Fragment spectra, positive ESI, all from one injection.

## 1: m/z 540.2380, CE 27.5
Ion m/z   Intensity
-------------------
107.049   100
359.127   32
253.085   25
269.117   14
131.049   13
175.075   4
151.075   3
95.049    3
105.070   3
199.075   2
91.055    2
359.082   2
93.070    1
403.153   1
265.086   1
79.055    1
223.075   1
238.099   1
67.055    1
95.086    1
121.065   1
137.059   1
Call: Formula candidates: C33H34NO6+ (score 0.59, explains 97%). If C33H34NO6+: main product ions: 359.127 C23H19O4+, 269.117 C17H17O3+, 253.085 C16H13O3+, 131.049 C9H7O+, 107.049 C7H7O+.

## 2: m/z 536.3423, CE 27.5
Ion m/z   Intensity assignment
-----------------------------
81.070    100       C6H9+
321.242   92
107.086   54        C8H11+
93.070    53        C7H9+
95.086    51        C7H11+
135.117   49        C10H15+
121.101   47        C9H13+
109.101   42        C8H13+
303.231   42
119.086   30        C9H11+
105.070   30        C8H9+
123.117   28        C9H15+
69.071    28        C5H9+
133.101   27        C10H13+
67.055    22        C5H7+
145.101   20        C11H13+
147.117   20        C11H15+
97.065    17        C6H9O+
285.221   17        C20H29O+
79.055    17        C6H7+
159.117   16        C12H15+
83.086    14        C6H11+
91.055    14        C7H7+
55.055    14        C4H7+
69.034    13        C4H5O+
339.252   12        C20H35O4+ (C6H15NO6 lost)
131.086   12        C10H11+
109.065   10        C7H9O+
161.132   10        C12H17+
149.132   10        C11H17+
161.096   10        C11H13O+
121.065   10        C8H9O+
175.149   6         C13H19+
173.132   6         C13H17+
85.065    5         C5H9O+
123.081   5         C8H11O+
Call: Ion C26H50NO10+, likely [M+NH4]+ of C26H46O10; structure open.

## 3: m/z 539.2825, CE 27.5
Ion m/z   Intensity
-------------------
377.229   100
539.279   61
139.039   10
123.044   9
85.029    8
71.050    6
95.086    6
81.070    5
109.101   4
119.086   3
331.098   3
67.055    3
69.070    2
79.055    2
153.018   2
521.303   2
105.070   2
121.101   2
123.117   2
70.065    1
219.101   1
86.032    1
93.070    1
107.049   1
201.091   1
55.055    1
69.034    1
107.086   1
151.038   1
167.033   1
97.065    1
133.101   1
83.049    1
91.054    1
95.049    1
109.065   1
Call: Neutral losses: C6H10O5 to 377.229. Small ions: 139.039 C7H7O3+, 123.044 C7H7O2+, 95.086 C7H11+, 85.029 C4H5O2+, 81.070 C6H9+, 71.050 C4H7O+. Formula candidates: C26H44NaO10+ (score 0.23, explains 90%).

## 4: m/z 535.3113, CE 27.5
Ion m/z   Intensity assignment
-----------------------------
127.112   100       C8H15O+
71.050    91        C4H7O+
109.101   86        C8H13+
319.227   84
301.215   68
155.107   60        C9H15O2+
81.070    58        C6H9+
147.117   58        C11H15+
67.055    55        C5H7+
105.070   55        C8H9+
119.086   50        C9H11+
107.086   50        C8H11+
133.101   46        C10H13+
93.070    46        C7H9+
95.049    44        C6H7O+
145.101   40        C11H13+
95.086    37        C7H11+
121.101   36        C9H13+
337.237   32        C20H33O4+ (C6H14O7 lost)
159.117   29        C12H15+
91.054    28        C7H7+
69.034    24        C4H5O+
123.080   24        C8H11O+
173.132   23        C13H17+
131.085   23        C10H11+
69.070    22        C5H9+
151.112   21        C10H15O+
187.148   21        C14H19+
85.029    21        C4H5O2+
123.117   19        C9H15+
79.055    18        C6H7+
157.101   18        C12H13+
191.142   17
215.144   17        C15H19O+
273.221   16        C19H29O+
283.205   16        C20H27O+
Call: Best ion formula, uncertain: C26H47O11+.

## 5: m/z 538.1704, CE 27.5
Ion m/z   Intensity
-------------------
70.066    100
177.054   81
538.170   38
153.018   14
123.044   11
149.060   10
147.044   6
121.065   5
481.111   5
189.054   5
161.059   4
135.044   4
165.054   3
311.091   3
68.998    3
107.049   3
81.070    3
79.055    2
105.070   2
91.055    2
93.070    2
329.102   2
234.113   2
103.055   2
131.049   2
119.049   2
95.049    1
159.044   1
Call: Formula candidates: C28H28NO10+ (score 0.68, explains 100%). If C28H28NO10+: peaks explained: 481.111 C25H21O10+, 189.054 C11H9O3+, 177.054 C10H9O3+, 161.059 C10H9O2+, 153.018 C7H5O4+, 149.060 C9H9O2+, 147.044 C9H7O2+, 123.044 C7H7O2+, 121.065 C8H9O+, 70.066 C4H8N+.

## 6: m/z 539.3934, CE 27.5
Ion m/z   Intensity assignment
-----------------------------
313.273   100       C19H37O3+
57.071    98        C4H9+
283.153   96        C15H23O5+
521.382   67        C31H53O6+ (H2O lost)
81.070    58        C6H9+
71.086    55        C5H11+
55.055    54        C4H7+
93.070    53        C7H9+
95.086    48        C7H11+
79.055    45        C6H7+
57.034    44        C3H5O+
67.055    43        C5H7+
83.086    40        C6H11+
163.111   37        C11H15O+
69.070    29        C5H9+
145.101   27        C11H13+
83.050    25        C5H7O+
107.086   24        C8H11+
105.070   24        C8H9+
91.055    22        C7H7+
85.102    20        C6H13+
107.049   19        C7H7O+
83.013    19        C4H3O2+
109.101   19        C8H13+
119.085   18        C9H11+
95.049    18        C6H7O+
135.117   17        C10H15+
55.019    16        C3H3O+
123.081   16        C8H11O+
109.065   15        C7H9O+
131.085   14        C10H11+
81.034    13        C5H5O+
117.069   13        C9H9+
121.101   8         C9H13+
97.102    8         C7H13+
97.065    7         C6H9O+
Call: Best ion formula, uncertain: C31H55O7+.

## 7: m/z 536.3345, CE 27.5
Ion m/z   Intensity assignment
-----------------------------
184.073   100       C5H15NO4P+
86.097    46        C5H12N+
125.000   32        C2H6O4P+
60.082    9         C3H10N+
518.323   7         C26H49NO7P+ (H2O lost)
71.074    4
104.107   4
98.985    3
67.055    1
81.070    1
500.313   1
Call: Ion C26H51NO8P+, likely [M+H]+ of C26H50NO8P; structure open. Class: Glycerophospholipids.

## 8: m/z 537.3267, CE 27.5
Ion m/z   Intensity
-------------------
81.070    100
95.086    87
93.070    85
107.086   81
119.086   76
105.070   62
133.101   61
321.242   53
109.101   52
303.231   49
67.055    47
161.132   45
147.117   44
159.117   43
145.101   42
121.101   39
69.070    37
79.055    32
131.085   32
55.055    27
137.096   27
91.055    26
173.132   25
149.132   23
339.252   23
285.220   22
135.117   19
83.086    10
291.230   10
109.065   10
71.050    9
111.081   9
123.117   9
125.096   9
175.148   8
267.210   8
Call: Formula candidates: C26H49O11+ (score 0.85, explains 90%). The first would be C26H48O11 as [M+H]+. If C26H49O11+: assigned ions: 339.252 C20H35O4+, 267.210 C20H27+, 175.148 C13H19+, 173.132 C13H17+, 161.132 C12H17+, 159.117 C12H15+, 149.132 C11H17+, 147.117 C11H15+, 145.101 C11H13+, 137.096 C9H13O+, 135.117 C10H15+, 133.101 C10H13+, 131.085 C10H11+, 125.096 C8H13O+, 123.117 C9H15+, 121.101 C9H13+, 119.086 C9H11+, 111.081 C7H11O+, 109.101 C8H13+, 109.065 C7H9O+, 107.086 C8H11+, 105.070 C8H9+, 95.086 C7H11+, 93.070 C7H9+, 91.055 C7H7+, 83.086 C6H11+, 81.070 C6H9+, 79.055 C6H7+, 71.050 C4H7O+, 69.070 C5H9+, 67.055 C5H7+, 55.055 C4H7+.

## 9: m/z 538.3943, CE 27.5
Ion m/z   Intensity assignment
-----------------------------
341.304   100       C21H41O3+ (C6H15NO6 lost)
57.071    89        C4H9+
71.086    54        C5H11+
95.086    45        C7H11+
81.070    41        C6H9+
267.268   35        C18H35O+
85.102    31        C6H13+
69.071    22        C5H9+
67.055    21        C5H7+
109.101   20        C8H13+
97.102    17        C7H13+
359.315   17        C21H43O4+ (C6H13NO5 lost)
83.086    16        C6H11+
55.055    15        C4H7+
123.117   9         C9H15+
61.029    5         C2H5O2+
85.029    5         C4H5O2+
57.034    5         C3H5O+
262.099   4
367.178   4
93.071    4
Call: Probably MGMG 18:0, C27H52O9, as [M+NH4]+.

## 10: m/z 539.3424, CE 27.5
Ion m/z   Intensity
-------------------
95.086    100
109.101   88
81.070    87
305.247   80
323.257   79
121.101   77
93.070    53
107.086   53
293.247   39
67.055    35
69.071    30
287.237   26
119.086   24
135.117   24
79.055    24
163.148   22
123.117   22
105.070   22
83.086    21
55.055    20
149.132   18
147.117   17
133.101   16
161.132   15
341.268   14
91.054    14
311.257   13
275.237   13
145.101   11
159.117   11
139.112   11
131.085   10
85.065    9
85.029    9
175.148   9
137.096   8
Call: Small ions: 163.148 C12H19+, 161.132 C12H17+, 159.117 C12H15+, 149.132 C11H17+, 147.117 C11H15+, 145.101 C11H13+, 137.096 C9H13O+, 135.117 C10H15+, 133.101 C10H13+, 131.085 C10H11+, 123.117 C9H15+, 121.101 C9H13+, 119.086 C9H11+, 109.101 C8H13+, 107.086 C8H11+, 105.070 C8H9+, 95.086 C7H11+, 93.070 C7H9+, 91.054 C7H7+, 85.065 C5H9O+, 85.029 C4H5O2+, 83.086 C6H11+, 81.070 C6H9+, 79.055 C6H7+, 69.071 C5H9+, 67.055 C5H7+.

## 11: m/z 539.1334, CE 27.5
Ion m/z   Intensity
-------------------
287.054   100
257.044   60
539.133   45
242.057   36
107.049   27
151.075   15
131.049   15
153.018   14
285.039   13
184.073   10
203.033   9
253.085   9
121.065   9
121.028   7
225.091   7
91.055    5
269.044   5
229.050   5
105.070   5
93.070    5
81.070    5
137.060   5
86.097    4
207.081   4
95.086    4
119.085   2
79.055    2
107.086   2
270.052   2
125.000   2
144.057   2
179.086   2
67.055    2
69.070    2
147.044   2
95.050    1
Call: Formula candidates: C31H23O9+ (score 0.73, explains 96%). The first would be C31H22O9 as [M+H]+. If C31H23O9+: main product ions: 287.054 C15H11O6+, 285.039 C15H9O6+, 269.044 C15H9O5+, 257.044 C14H9O5+, 229.050 C13H9O4+, 225.091 C15H13O2+, 203.033 C11H7O4+, 153.018 C7H5O4+, 151.075 C9H11O2+, 137.060 C8H9O2+, 131.049 C9H7O+, 121.065 C8H9O+, 121.028 C7H5O2+, 107.049 C7H7O+, 105.070 C8H9+, 93.070 C7H9+, 91.055 C7H7+, 81.070 C6H9+.

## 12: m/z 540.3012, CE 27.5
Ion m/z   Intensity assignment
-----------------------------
197.153   100       C12H21O2+
169.158   65        C11H21O+
85.029    62        C4H5O2+
71.050    61        C4H7O+
215.164   32        C12H23O3+
69.034    30        C4H5O+
99.081    29        C6H11O+
71.086    19        C5H11+
69.070    17        C5H9+
129.054   14        C6H9O3+
83.050    9         C5H7O+
57.034    9         C3H5O+
95.086    5         C7H11+
147.065   5         C6H11O4+
55.055    4         C4H7+
111.117   4
81.070    3
97.101    2
111.044   2
109.101   2
137.132   2
75.045    2
73.029    2
83.086    2
378.231   2
97.029    2
87.044    1
99.044    1
151.148   1
105.070   1
123.044   1
127.039   1
Call: Best ion formula, uncertain: C24H46NO12+.

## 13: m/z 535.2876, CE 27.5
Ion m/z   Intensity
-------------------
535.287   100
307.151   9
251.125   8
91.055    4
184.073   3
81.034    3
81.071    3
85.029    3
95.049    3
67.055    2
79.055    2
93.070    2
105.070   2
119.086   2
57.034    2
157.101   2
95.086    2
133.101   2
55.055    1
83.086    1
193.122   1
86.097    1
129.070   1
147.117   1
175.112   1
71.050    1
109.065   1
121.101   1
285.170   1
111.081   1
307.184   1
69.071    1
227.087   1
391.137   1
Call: Small ions: 157.101 C12H13+, 147.117 C11H15+, 133.101 C10H13+, 129.070 C10H9+, 121.101 C9H13+, 119.086 C9H11+, 111.081 C7H11O+, 109.065 C7H9O+, 105.070 C8H9+, 95.086 C7H11+, 95.049 C6H7O+, 93.070 C7H9+, 91.055 C7H7+, 86.097 C5H12N+, 85.029 C4H5O2+, 83.086 C6H11+, 81.071 C6H9+, 81.034 C5H5O+, 79.055 C6H7+, 71.050 C4H7O+, 69.071 C5H9+, 67.055 C5H7+, 57.034 C3H5O+, 55.055 C4H7+. Often a marker: 91.055 (benzyl or tropylium); isomers are possible. Formula candidates: C27H44NaO9+ (score 0.28, explains 100%).

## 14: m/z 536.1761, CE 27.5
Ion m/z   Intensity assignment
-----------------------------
123.044   100       C7H7O2+
271.096   19        C16H15O4+
85.029    17        C4H5O2+
149.060   8         C9H9O2+
127.039   7         C6H7O3+
69.034    7         C4H5O+
81.034    7         C5H5O+
87.008    6         C3H3O3+
97.029    5         C5H5O2+
109.029   5         C6H5O2+
161.060   4
105.018   3
295.096   3
159.029   3
313.106   3
99.044    3
145.049   3
269.080   2
121.065   2
53.039    2
55.019    2
71.050    2
337.106   2
231.049   2
61.029    1
68.998    1
189.040   1
57.034    1
73.029    1
81.070    1
129.018   1
137.059   1
91.054    1
103.039   1
143.049   1
147.044   1
Call: Tentatively 6'-Malonyl-3-Glu Medicarpin (NMR), COc1ccc2c(c1)OC1c3ccc(OC4OC(COC(=O)CC(=O)O)C(O)C(O)C4O)cc3OCC21 or a related isomer (C25H26O12, [M+NH4]+).
Candidates, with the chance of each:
  6'-Malonyl-3-Glu Medicarpin (NMR), COc1ccc2c(c1)OC1c3ccc(OC4OC(COC(=O)CC(=O)O)C(O)C(O)C4O)cc3OCC21 as [M+NH4]+ 43%
  Davallioside A, OCC1OC(OC2Cc3c(O)cc(O)c(C4CCC(O)=N4)c3OC2c2ccc(O)c(O)c2)C(O)C(O)C1O as [M+H]+ 10%
  none of these 47%

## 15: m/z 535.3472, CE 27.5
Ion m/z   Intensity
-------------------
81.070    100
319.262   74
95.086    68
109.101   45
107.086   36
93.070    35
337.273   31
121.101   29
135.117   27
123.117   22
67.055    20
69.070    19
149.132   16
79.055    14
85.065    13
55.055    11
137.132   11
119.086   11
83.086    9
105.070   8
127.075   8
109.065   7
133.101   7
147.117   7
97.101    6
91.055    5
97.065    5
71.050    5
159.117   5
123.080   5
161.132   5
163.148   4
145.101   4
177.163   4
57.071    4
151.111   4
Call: Formula candidates: C27H51O10+ (score 0.82, explains 92%). The first would be C27H50O10 as [M+H]+. If C27H51O10+: main product ions: 337.273 C21H37O3+, 163.148 C12H19+, 161.132 C12H17+, 159.117 C12H15+, 149.132 C11H17+, 147.117 C11H15+, 145.101 C11H13+, 137.132 C10H17+, 135.117 C10H15+, 133.101 C10H13+, 127.075 C7H11O2+, 123.117 C9H15+, 123.080 C8H11O+, 121.101 C9H13+, 119.086 C9H11+, 109.101 C8H13+, 109.065 C7H9O+, 107.086 C8H11+, 105.070 C8H9+, 97.101 C7H13+, 97.065 C6H9O+, 95.086 C7H11+, 93.070 C7H9+, 91.055 C7H7+, 85.065 C5H9O+, 83.086 C6H11+, 81.070 C6H9+, 79.055 C6H7+, 71.050 C4H7O+, 69.070 C5H9+, 67.055 C5H7+, 55.055 C4H7+.

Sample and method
Species named by the depositors: Cercis glabra
MS platform: Q Exactive
Project: Reference metabolome of Cercis glabra, several tissues, redundant spectra removed
